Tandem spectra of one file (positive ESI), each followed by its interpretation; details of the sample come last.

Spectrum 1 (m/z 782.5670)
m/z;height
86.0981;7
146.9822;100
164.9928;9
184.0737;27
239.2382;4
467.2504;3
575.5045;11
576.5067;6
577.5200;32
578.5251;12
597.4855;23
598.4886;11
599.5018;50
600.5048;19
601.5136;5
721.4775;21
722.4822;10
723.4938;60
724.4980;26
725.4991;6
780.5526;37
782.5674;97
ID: Likely the lipid PC 34:1 (C42H82NO8P, [M+Na]+). (p = 0.86). Elutes at 789 s.
Assigned peaks: 146.9822: C2H5NaO4P+; 164.9928: C2H7NaO5P+; 239.2382: C16H31O+; 599.5018: C37H68NaO4+; 723.4938: C39H73NaO8P+ loss of C3H9N; 782.5674: C42H82NNaO8P+ (precursor)

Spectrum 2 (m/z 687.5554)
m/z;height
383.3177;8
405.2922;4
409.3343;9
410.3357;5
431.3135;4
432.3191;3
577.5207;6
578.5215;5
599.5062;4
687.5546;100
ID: Ion C41H76NaO6+, likely [M+Na]+ of C41H76O6; structure open. Class: Glycerolipids. (p = 0.84). Elutes at 763 s.
Assigned peaks: 383.3177: C23H43O4+; 409.3343: C25H45O4+; 431.3135: C25H44NaO4+; 687.5546: C41H76NaO6+ (precursor)

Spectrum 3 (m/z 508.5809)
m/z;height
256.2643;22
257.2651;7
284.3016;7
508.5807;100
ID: Best ion formula, uncertain: C35H74N+. This scan alone may not settle the call. Elutes at 758 s.

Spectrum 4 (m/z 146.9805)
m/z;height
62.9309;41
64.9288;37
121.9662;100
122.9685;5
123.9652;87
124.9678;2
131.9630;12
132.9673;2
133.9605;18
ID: Reads as inorganic or metal-containing ion. (p = 0.80). Elutes at 789 s.

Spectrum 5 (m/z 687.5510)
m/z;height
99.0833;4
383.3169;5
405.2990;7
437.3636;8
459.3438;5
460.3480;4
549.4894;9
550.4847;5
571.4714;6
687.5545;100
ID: Ion C41H76NaO6+, likely [M+Na]+ of C41H76O6; structure open. This scan alone may not settle the call. (p = 0.73). Elutes at 743 s.
Assigned peaks: 383.3169: C23H43O4+; 405.2990: C23H42NaO4+; 459.3438: C27H48NaO4+; 571.4714: C35H64NaO4+; 687.5545: C41H76NaO6+ (precursor)

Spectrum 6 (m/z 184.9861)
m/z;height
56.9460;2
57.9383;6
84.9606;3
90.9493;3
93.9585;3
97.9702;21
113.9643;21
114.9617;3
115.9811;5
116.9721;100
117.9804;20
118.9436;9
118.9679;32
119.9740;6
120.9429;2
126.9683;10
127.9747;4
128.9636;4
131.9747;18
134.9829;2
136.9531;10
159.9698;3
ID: Reads as inorganic or metal-containing ion. (p = 0.80). Elutes at 795 s.

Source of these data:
Source given for the study: food metagenome
Mass spectrometer: maXis
Material: Pizza_cheese_prepared_from_frozen_thick_crust
Method: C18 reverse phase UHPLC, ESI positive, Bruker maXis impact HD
Food category: food_source_complex
Setting: solid material, frozen
Extract: ethanol-water (19:1)
Title: GFOP - Food - Beverage - Data set 1
